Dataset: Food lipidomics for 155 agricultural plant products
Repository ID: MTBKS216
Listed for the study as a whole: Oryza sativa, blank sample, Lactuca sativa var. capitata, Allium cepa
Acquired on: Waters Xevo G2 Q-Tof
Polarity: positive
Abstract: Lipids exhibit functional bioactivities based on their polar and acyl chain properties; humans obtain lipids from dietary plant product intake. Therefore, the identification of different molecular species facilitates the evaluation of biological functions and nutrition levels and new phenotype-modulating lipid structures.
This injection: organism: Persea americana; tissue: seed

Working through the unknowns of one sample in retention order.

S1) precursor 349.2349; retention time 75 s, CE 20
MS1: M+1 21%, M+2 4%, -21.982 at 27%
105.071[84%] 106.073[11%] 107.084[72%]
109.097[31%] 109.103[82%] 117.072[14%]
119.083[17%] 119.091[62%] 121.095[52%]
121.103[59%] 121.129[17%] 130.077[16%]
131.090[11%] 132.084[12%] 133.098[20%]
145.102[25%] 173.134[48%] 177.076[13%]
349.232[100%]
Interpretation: Small ions: 145.102 C11H13+, 105.071 C8H9+. No confident formula. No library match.

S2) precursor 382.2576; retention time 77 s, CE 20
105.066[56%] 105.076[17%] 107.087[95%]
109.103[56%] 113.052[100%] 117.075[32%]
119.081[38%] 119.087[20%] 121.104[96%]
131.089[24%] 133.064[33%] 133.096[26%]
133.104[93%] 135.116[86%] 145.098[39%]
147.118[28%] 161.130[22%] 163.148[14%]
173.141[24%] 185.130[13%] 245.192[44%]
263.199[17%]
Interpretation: Tentative composition C21H36NO5+. Much of the strong signal is not assigned to this ion.

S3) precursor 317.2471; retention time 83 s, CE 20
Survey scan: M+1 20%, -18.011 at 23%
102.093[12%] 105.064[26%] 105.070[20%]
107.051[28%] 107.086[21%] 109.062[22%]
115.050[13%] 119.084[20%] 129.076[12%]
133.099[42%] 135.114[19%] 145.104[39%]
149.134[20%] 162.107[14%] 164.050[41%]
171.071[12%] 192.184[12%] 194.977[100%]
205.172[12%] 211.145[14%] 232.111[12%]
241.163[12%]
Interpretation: Tentative composition C21H33O2+. Much of the strong signal is not assigned to this ion.

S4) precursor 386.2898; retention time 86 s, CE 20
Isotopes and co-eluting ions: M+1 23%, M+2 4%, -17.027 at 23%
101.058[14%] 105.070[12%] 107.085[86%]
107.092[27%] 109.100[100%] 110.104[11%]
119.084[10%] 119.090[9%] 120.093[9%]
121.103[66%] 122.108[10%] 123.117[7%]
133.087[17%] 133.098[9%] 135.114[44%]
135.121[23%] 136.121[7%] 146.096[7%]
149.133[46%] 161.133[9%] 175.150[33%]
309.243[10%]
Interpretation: Tentative composition C21H40NO5+. A better scan would help confirm this.

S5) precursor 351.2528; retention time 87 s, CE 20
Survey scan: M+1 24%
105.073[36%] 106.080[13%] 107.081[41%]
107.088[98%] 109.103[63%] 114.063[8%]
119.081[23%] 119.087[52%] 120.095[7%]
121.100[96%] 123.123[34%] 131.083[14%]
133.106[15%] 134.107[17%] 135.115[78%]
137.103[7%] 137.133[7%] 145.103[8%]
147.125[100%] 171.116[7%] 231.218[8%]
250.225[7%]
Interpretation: Tentative composition C21H35O4+. Much of the strong signal is not assigned to this ion.

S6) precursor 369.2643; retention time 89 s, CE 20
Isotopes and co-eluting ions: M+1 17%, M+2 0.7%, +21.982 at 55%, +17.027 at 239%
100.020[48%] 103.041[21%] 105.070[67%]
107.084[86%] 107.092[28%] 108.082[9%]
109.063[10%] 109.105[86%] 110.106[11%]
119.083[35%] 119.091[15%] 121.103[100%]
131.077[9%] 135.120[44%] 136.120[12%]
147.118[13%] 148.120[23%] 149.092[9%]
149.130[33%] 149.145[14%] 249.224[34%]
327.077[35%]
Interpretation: Ion formula C21H37O5+; adduct and structure open. Much of the strong signal is not assigned to this ion.

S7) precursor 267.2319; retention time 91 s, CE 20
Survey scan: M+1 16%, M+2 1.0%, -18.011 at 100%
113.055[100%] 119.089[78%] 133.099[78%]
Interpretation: Tentative composition C17H31O2+. Much of the strong signal is not assigned to this ion.

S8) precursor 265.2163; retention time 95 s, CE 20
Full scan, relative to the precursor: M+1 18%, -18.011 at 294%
113.060[100%] [C6H9O2+] 114.064[7%]
Interpretation: Tentative composition C17H29O2+.

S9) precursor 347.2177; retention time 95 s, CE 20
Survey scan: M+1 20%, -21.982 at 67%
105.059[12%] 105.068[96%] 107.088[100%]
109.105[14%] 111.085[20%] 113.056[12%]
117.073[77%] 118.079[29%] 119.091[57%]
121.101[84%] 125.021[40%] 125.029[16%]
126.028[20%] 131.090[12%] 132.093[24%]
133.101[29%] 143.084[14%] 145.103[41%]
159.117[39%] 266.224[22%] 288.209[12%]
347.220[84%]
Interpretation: Small ions: 159.117 C12H15+, 133.101 C10H13+. No confident formula. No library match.

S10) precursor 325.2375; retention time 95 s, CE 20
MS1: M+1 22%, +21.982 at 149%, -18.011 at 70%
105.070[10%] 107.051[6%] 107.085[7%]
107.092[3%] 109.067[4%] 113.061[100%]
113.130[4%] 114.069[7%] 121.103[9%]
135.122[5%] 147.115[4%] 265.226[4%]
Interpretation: Small ions: 107.085 C8H11+, 105.070 C8H9+. No confident formula. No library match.

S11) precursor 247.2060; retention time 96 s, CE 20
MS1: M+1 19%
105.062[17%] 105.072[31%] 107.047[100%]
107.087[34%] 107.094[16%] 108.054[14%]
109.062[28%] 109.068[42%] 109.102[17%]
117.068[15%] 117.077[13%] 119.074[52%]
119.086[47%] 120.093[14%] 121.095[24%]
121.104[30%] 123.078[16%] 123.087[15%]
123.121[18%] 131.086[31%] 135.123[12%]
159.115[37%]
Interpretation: Tentative composition C17H27O+. Much of the strong signal is not assigned to this ion.

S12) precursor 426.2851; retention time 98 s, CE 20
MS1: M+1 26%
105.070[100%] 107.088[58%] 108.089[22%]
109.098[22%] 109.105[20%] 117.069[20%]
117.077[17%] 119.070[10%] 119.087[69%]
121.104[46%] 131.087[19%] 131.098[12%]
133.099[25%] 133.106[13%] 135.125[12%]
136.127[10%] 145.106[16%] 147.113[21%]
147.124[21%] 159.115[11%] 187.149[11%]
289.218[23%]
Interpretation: Tentative composition C23H40NO6+.

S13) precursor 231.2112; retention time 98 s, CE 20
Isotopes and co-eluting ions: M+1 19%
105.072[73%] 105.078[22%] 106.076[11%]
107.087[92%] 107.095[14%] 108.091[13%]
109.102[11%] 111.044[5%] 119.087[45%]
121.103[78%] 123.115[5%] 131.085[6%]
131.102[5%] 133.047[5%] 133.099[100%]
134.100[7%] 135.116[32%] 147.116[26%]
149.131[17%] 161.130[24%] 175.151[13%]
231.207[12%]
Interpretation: Tentative composition C17H27+. A better scan would help confirm this. Much of the strong signal is not assigned to this ion.

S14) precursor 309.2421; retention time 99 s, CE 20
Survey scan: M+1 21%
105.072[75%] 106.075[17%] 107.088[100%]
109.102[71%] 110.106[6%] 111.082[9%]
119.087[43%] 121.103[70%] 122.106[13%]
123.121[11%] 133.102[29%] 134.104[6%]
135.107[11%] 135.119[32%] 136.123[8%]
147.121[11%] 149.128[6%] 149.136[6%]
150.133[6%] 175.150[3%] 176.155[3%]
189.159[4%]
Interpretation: Ion formula C19H33O3+; adduct and structure open. A better scan would help confirm this. Much of the strong signal is not assigned to this ion.

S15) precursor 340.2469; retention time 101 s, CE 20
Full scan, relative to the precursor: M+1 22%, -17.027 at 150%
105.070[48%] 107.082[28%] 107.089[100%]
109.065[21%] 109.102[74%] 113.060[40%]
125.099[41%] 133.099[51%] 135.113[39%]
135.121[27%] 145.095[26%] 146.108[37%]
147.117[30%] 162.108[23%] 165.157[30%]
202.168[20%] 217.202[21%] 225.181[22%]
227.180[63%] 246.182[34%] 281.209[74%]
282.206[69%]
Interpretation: Tentative composition C19H34NO4+. Another ion of the same compound would help confirm this. Much of the strong signal is not assigned to this ion.

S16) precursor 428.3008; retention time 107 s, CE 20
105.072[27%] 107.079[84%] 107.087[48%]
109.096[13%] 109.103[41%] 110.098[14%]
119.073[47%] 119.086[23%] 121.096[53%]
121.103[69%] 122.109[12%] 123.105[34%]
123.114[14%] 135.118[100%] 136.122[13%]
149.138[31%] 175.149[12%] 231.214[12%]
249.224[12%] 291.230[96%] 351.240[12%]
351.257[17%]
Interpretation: Tentative composition C23H42NO6+. A better scan would help confirm this.

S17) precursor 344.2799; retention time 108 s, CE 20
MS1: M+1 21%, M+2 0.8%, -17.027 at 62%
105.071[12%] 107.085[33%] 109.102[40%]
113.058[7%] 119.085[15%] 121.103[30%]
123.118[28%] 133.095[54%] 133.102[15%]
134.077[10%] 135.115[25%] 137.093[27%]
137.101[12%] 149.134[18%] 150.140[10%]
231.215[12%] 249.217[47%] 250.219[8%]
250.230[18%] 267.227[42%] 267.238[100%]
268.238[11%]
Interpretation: Small ions: 133.102 C10H13+, 119.085 C9H11+, 109.102 C8H13+, 107.085 C8H11+. No confident formula. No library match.

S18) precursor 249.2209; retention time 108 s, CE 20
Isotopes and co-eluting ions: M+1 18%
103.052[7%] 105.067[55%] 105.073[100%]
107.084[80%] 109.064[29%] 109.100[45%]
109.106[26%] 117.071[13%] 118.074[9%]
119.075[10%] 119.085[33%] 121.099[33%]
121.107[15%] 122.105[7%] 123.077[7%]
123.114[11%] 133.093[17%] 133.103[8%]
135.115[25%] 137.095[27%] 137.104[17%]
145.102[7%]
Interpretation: Tentative composition C17H29O+. Another ion of the same compound would help confirm this. Much of the strong signal is not assigned to this ion.

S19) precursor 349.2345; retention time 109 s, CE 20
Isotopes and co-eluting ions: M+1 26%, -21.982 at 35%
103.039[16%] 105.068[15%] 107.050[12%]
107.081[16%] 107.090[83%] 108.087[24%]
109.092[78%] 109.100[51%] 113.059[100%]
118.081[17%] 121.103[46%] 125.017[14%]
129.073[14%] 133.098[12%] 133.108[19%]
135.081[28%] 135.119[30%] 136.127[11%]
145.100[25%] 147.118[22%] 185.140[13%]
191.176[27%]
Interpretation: Small ions: 107.081 C3H11N2O2+, 103.039 C4H7O3+. No confident formula. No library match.

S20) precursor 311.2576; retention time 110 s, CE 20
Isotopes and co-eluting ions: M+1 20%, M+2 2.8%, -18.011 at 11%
101.047[4%] 103.034[5%] 105.070[6%] [C8H9+]
107.087[61%] 108.087[4%] 109.101[100%] [C8H13+]
110.107[12%] 121.101[83%] 122.107[6%]
123.116[27%] [C9H15+] 124.110[5%] 125.125[6%]
135.110[11%] 135.117[46%] 136.120[10%]
149.135[19%] 151.139[4%] 163.118[5%]
163.147[5%]
Interpretation: Tentative composition C19H35O3+. Another ion of the same compound would help confirm this.

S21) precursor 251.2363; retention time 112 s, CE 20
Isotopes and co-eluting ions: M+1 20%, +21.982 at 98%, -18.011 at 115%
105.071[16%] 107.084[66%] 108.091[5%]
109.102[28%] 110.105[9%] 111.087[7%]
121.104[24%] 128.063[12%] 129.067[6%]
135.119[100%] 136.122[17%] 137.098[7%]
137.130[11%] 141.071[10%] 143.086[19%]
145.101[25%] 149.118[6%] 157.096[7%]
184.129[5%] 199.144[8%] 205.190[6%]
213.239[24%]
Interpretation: Tentative composition C17H31O+. Much of the strong signal is not assigned to this ion.

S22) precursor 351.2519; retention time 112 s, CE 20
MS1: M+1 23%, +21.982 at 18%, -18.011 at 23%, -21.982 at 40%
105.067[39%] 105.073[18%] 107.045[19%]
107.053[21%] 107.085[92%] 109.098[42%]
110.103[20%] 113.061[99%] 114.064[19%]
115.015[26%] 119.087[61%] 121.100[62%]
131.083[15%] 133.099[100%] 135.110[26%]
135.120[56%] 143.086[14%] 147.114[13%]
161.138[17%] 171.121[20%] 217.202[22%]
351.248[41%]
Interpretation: Ion formula C21H35O4+; adduct and structure open. Much of the strong signal is not assigned to this ion.
